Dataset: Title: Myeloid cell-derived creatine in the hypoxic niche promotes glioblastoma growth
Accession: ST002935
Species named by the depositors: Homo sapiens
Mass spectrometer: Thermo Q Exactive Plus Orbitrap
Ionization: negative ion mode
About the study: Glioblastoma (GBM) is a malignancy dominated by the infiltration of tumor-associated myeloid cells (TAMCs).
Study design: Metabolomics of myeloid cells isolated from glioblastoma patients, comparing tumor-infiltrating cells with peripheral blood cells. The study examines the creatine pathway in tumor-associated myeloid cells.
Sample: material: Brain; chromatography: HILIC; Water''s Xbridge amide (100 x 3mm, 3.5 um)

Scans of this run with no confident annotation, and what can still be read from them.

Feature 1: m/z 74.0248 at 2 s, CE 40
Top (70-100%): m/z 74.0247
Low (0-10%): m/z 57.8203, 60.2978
The ion is C2H4NO2-. May be an in-source fragment.

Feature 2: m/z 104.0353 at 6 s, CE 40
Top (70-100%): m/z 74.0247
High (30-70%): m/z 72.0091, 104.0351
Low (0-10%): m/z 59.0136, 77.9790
Mass differences fit CH2O to 74.0247, CH4O to 72.0091. Tentatively SERINE, NC(CO)C(=O)O or a related isomer (C3H7NO3, [M-H]-). Estimated probability 0.62.
Chance of each structure for C3H7NO3 [M-H]-: SERINE, NC(CO)C(=O)O (0.44); none of these (0.56)

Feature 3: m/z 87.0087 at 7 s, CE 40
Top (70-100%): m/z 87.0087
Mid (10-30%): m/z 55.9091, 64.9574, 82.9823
Tentative composition C3H3O3-.

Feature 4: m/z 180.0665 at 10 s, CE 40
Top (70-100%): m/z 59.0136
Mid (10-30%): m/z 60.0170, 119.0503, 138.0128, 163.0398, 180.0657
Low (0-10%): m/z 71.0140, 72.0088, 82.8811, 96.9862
Small ions: 72.0088 C2H2NO2-, 71.0140 C3H3O2-, 59.0136 C2H3O2-. The spectrum may be mixed.

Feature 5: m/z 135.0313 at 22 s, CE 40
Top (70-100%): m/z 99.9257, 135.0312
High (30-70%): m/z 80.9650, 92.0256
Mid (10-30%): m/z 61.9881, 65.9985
Mass differences fit HNCO to 92.0256. Main product ions: 92.0256 C4H2N3-, 65.9985 C3NO-. The ion is C5H3N4O-. The spectrum may be mixed.

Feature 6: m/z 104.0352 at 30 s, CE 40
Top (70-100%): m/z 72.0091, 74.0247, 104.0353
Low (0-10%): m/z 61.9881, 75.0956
Mass differences fit CH2O to 74.0247, CH4O to 72.0091. Tentatively SERINE, NC(CO)C(=O)O (C3H7NO3, [M-H]-). Likely class: Carboxylic acids and derivatives. Estimated probability 0.61.
Chance of each structure for C3H7NO3 [M-H]-: SERINE, NC(CO)C(=O)O (0.61); 2,3-dihydroxypropanamide, NC(=O)C(O)CO (0.04); none of these (0.35)

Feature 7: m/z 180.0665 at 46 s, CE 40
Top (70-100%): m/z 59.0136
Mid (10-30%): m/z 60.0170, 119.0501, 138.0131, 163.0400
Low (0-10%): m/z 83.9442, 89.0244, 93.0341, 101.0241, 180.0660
Small ions: 101.0241 C4H5O3-, 59.0136 C2H3O2-. The spectrum may be mixed.

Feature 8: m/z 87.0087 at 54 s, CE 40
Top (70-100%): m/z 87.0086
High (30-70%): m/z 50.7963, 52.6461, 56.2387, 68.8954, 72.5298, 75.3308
The ion is C3H3O3-. Another ion of the same compound would help confirm this. Much of the strong signal is not assigned to this ion.
